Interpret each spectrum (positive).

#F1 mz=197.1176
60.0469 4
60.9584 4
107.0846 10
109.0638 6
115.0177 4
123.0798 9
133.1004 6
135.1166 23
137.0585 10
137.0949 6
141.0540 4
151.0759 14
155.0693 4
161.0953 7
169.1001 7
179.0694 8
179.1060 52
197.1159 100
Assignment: [M+H]+ of C11H16O3; best candidate, uncertain: Loliolide, CC1(C)CC(O)CC2(C)OC(=O)C=C12. It comes off at 0.3 min.
Annotated peaks: 107.0846: C8H11+ (loss of C3H6O3); 109.0638: C7H9O+ (loss of C4H8O2); 123.0798: C8H11O+ (loss of C3H6O2); 133.1004: C10H13+ (loss of CH2O2 + H2O); 135.1166: C10H15+ (loss of CH2O3); 137.0585: C8H9O2+ (loss of C3H8O); 137.0949: C9H13O+ (loss of C2H4O2); 141.0540: C7H9O3+ (loss of C4H8); 155.0693: C8H11O3+ (loss of C3H6); 161.0953: C11H13O+ (loss of 2 H2O); 179.1060: C11H15O2+ (loss of H2O); 197.1159: C11H17O3+ (precursor)
Chance of each structure for C11H16O3 [M+H]+: Loliolide, CC1(C)CC(O)CC2(C)OC(=O)C=C12, p=60%; something else, p=40%

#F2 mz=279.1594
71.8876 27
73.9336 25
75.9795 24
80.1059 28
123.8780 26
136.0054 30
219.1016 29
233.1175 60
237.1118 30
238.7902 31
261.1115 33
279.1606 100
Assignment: Composition C16H23O4+; not identified further. This scan alone may not settle the call. It comes off at 0.4 min.

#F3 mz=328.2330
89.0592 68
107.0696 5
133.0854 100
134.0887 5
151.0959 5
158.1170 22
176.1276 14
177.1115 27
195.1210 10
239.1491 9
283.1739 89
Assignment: Tentative composition C14H34NO7+. Class: Organooxygen compounds. It comes off at 0.7 min.
Annotated peaks: 89.0592: C4H9O2+; 107.0696: C4H11O3+; 133.0854: C6H13O3+; 151.0959: C6H15O4+; 158.1170: C8H16NO2+; 176.1276: C8H18NO3+; 177.1115: C8H17O4+; 195.1210: C8H19O5+; 283.1739: C12H27O7+ (loss of C2H7N)

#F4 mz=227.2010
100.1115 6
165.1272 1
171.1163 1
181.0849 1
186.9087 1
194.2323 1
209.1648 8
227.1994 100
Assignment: No annotation. It comes off at 0.3 min.

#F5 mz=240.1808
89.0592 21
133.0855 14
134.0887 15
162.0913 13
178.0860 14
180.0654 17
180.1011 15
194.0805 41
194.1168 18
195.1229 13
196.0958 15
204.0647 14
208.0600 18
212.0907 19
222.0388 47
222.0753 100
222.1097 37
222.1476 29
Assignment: Composition C10H26NO5+; not identified further. This scan alone may not settle the call. It comes off at 1.2 min.

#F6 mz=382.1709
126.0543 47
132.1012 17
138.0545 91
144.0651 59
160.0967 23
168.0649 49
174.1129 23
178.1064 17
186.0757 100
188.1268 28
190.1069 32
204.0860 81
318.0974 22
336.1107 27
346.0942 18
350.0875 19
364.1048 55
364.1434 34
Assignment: Ion C15H28NO10+, likely [M+H]+ of C15H27NO10; structure open. It comes off at 1.0 min.
Annotated peaks: 126.0543: C6H8NO2+; 132.1012: C6H14NO2+; 138.0545: C7H8NO2+; 144.0651: C6H10NO3+; 160.0967: C7H14NO3+; 168.0649: C8H10NO3+; 178.1064: C7H16NO4+; 186.0757: C8H12NO4+; 188.1268: C9H18NO3+; 190.1069: C8H16NO4+; 204.0860: C8H14NO5+
Chance of each structure for C15H27NO10 [M+H]+: alpha-Fucp-(1->3)-GlcpNAcOMe, COC1OC(CO)C(O)C(OC2OC(C)C(O)C(O)C2O)C1NC(C)=O, p=10%; COC1OC(CO)C(OC2OC(C)C(O)C(O)C2O)C(O)C1NC(C)=O, p=4%; something else, p=86%

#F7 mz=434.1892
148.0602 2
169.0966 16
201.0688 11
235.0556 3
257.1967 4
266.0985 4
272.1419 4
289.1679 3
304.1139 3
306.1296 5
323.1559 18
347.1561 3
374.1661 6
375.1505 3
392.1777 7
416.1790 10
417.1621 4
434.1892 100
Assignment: Mass differences fit NH3 to 417.1621, C2H2O to 392.1777, C2H4O2 to 374.1661. Low-mass fragments fit 169.0966 C8H13N2O2+, 148.0602 C5H10NO4+. It comes off at 1.0 min.

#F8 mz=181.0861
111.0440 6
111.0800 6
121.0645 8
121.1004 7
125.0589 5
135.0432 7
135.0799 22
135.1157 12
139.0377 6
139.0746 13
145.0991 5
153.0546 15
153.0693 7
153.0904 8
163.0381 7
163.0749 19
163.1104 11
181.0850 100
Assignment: Ion C10H13O3+, likely [M+H]+ of C10H12O3; structure open. It comes off at 0.4 min.
Annotated peaks: 111.0440: C6H7O2+ (loss of C4H6O); 111.0800: C7H11O+ (loss of C3H2O2); 121.0645: C8H9O+ (loss of C2H4O2); 125.0589: C7H9O2+ (loss of C3H4O); 135.0432: C8H7O2+ (loss of C2H6O); 135.0799: C9H11O+ (loss of CH2O2); 139.0377: C7H7O3+ (loss of C3H6); 139.0746: C8H11O2+ (loss of C2H2O); 153.0546: C8H9O3+ (loss of C2H4); 153.0904: C9H13O2+ (loss of CO); 163.0749: C10H11O2+ (loss of H2O); 181.0850: C10H13O3+ (precursor)
Chance of each structure for C10H12O3 [M+H]+: COc1ccc(CCC(=O)O)cc1, p=11%; something else, p=89%

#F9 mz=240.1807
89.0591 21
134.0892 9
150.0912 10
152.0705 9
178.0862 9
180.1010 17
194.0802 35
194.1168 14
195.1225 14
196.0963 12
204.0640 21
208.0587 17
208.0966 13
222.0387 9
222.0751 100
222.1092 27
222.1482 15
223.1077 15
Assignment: Composition C10H26NO5+; not identified further. This scan alone may not settle the call. It comes off at 1.1 min.

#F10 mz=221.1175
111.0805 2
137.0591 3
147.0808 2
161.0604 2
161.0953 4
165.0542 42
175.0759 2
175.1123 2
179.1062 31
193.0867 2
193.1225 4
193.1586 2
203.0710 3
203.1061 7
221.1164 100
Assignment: Ion C13H17O3+, likely [M+H]+ of C13H16O3; structure open. It comes off at 0.5 min.
Annotated peaks: 111.0805: C7H11O+; 137.0591: C8H9O2+ (loss of C5H8O); 147.0808: C10H11O+ (loss of C3H6O2); 161.0953: C11H13O+ (loss of C2H4O2); 165.0542: C9H9O3+ (loss of C4H8); 179.1062: C11H15O2+ (loss of C2H2O); 193.1225: C12H17O2+ (loss of CO); 203.1061: C13H15O2+ (loss of H2O); 221.1164: C13H17O3+ (precursor)

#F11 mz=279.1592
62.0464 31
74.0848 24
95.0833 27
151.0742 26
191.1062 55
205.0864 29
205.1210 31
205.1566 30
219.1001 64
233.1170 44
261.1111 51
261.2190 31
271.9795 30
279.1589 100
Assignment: Tentative composition C16H23O4+. It comes off at 0.1 min.

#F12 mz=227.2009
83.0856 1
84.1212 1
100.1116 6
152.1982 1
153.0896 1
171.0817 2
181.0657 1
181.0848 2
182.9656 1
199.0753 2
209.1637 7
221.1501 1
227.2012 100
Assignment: Low-mass fragments fit 83.0856 C6H11+. It comes off at 0.5 min.

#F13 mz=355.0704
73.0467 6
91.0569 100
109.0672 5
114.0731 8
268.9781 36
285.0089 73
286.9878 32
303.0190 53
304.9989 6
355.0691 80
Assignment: Likely siloxane background ion. This scan alone may not settle the call. It comes off at 0.2 min.

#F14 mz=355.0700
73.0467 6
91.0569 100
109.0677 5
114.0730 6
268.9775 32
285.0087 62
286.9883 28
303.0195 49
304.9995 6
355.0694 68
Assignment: Likely siloxane background ion. This scan alone may not settle the call. It comes off at 0.5 min.

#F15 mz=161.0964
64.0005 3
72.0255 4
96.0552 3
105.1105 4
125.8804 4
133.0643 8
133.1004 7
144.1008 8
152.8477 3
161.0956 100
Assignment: Composition C11H13O+; not identified further. This scan alone may not settle the call. It comes off at 0.6 min.

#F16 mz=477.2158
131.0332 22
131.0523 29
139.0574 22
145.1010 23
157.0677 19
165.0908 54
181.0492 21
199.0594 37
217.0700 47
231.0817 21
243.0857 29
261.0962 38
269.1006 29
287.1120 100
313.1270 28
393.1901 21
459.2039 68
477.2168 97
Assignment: Tentative formulas, best first: C22H37O9S+ (score 0.15, explains 96%). Mass differences fit H2O to 459.2039. Low-mass fragments fit 165.0908 C10H13O2+, 145.1010 C11H13+, 131.0332 C5H7O4+. It comes off at 0.9 min.

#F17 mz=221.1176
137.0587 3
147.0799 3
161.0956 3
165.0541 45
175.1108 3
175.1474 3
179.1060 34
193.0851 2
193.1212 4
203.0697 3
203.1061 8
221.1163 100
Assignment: Ion C13H17O3+, likely [M+H]+ of C13H16O3; structure open. It comes off at 0.2 min.
Annotated peaks: 137.0587: C8H9O2+ (loss of C5H8O); 147.0799: C10H11O+ (loss of C3H6O2); 161.0956: C11H13O+ (loss of C2H4O2); 165.0541: C9H9O3+ (loss of C4H8); 175.1108: C12H15O+ (loss of CH2O2); 179.1060: C11H15O2+ (loss of C2H2O); 193.0851: C11H13O3+ (loss of C2H4); 193.1212: C12H17O2+ (loss of CO); 203.1061: C13H15O2+ (loss of H2O); 221.1163: C13H17O3+ (precursor)

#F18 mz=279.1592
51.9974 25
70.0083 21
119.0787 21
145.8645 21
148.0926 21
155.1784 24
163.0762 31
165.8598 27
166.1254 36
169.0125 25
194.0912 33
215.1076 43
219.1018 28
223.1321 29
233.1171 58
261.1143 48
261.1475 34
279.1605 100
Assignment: Tentative composition C16H23O4+. It comes off at 0.4 min.

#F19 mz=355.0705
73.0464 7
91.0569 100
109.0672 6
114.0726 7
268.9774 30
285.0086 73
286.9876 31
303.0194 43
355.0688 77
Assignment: Likely siloxane background ion. This scan alone may not settle the call. It comes off at 0.3 min.

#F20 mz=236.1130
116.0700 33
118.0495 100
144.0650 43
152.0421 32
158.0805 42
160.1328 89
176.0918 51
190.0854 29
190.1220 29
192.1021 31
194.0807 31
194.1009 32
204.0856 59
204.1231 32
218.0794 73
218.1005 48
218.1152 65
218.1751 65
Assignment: Ion C9H18NO6+, likely [M+H]+ of C9H17NO6; structure open. It comes off at 0.9 min.
Annotated peaks: 116.0700: C5H10NO2+; 118.0495: C4H8NO3+; 144.0650: C6H10NO3+ (loss of C3H8O3); 158.0805: C7H12NO3+ (loss of C2H6O3); 176.0918: C7H14NO4+ (loss of C2H4O2); 194.1009: C7H16NO5+ (loss of C2H2O); 204.0856: C8H14NO5+ (loss of CH4O)
Chance of each structure for C9H17NO6 [M+H]+: CC(=O)OC(C)C(NC(C)C(O)O)C(=O)O, p=4%; CC(NC(CCCC(=O)O)C(=O)O)C(O)O, p=4%; O=C(O)CCCC(NCC(O)CO)C(=O)O, p=3%; something else, p=89%

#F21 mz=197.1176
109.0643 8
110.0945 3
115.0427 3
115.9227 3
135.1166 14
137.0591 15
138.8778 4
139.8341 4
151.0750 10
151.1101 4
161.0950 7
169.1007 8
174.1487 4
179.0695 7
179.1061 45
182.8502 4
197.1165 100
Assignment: [M+H]+ of C11H16O3; best candidate, uncertain: Loliolide, CC1(C)CC(O)CC2(C)OC(=O)C=C12. It comes off at 0.2 min.
Annotated peaks: 109.0643: C7H9O+ (loss of C4H8O2); 135.1166: C10H15+ (loss of CH2O3); 137.0591: C8H9O2+ (loss of C3H8O); 151.0750: C9H11O2+ (loss of C2H6O); 161.0950: C11H13O+ (loss of 2 H2O); 179.1061: C11H15O2+ (loss of H2O); 197.1165: C11H17O3+ (precursor)
Chance of each structure for C11H16O3 [M+H]+: Loliolide, CC1(C)CC(O)CC2(C)OC(=O)C=C12, p=58%; something else, p=42%

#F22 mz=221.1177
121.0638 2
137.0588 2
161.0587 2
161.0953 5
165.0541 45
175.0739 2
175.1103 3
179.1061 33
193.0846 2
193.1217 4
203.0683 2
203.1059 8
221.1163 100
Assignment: Ion C13H17O3+, likely [M+H]+ of C13H16O3; structure open. It comes off at 0.3 min.
Annotated peaks: 121.0638: C8H9O+; 137.0588: C8H9O2+ (loss of C5H8O); 161.0587: C10H9O2+ (loss of C3H8O); 161.0953: C11H13O+ (loss of C2H4O2); 165.0541: C9H9O3+ (loss of C4H8); 175.0739: C11H11O2+ (loss of C2H6O); 175.1103: C12H15O+ (loss of CH2O2); 179.1061: C11H15O2+ (loss of C2H2O); 193.0846: C11H13O3+ (loss of C2H4); 193.1217: C12H17O2+ (loss of CO); 203.1059: C13H15O2+ (loss of H2O); 221.1163: C13H17O3+ (precursor)

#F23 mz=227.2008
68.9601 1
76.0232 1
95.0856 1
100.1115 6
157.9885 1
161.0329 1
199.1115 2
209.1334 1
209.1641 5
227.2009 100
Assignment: Low-mass fragments fit 95.0856 C7H11+. It comes off at 0.1 min.

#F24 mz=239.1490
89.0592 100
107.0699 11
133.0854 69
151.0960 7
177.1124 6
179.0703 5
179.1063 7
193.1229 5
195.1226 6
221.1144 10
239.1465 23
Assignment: Likely pentaethylene glycol, OCCOCCOCCOCCOCCO or a close isomer (C10H22O6, [M+H]+). Class: Organooxygen compounds. It comes off at 0.8 min.
Annotated peaks: 89.0592: C4H9O2+; 107.0699: C4H11O3+; 133.0854: C6H13O3+; 151.0960: C6H15O4+ (loss of C4H8O2); 177.1124: C8H17O4+ (loss of C2H6O2); 195.1226: C8H19O5+ (loss of C2H4O); 239.1465: C10H23O6+ (precursor)
Chance of each structure for C10H22O6 [M+H]+: pentaethylene glycol, OCCOCCOCCOCCOCCO, p=49%; something else, p=51%

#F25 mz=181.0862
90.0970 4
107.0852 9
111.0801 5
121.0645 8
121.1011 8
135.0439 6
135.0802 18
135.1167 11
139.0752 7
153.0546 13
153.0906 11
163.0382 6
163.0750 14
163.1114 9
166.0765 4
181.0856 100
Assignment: Ion C10H13O3+, likely [M+H]+ of C10H12O3; structure open. It comes off at 0.2 min.
Annotated peaks: 107.0852: C8H11+ (loss of C2H2O3); 111.0801: C7H11O+ (loss of C3H2O2); 121.0645: C8H9O+ (loss of C2H4O2); 135.0439: C8H7O2+ (loss of C2H6O); 135.0802: C9H11O+ (loss of CH2O2); 139.0752: C8H11O2+ (loss of C2H2O); 153.0546: C8H9O3+ (loss of C2H4); 153.0906: C9H13O2+ (loss of CO); 163.0750: C10H11O2+ (loss of H2O); 181.0856: C10H13O3+ (precursor)
Chance of each structure for C10H12O3 [M+H]+: COc1ccc(CCC(=O)O)cc1, p=11%; something else, p=89%

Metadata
Source given for the study: environmental samples
Instrument: LTQ Orbitrap Elite
Study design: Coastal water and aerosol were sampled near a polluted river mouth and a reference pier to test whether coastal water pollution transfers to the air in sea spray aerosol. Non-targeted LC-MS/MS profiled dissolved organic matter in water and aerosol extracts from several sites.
Material: seawater or river water
Method: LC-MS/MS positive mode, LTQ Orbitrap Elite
Site: Border Field
Latitude and longitude as deposited: 32.54 N, 117.13 W
Setting: surf zone
Extract: PPL solid-phase extraction
Project: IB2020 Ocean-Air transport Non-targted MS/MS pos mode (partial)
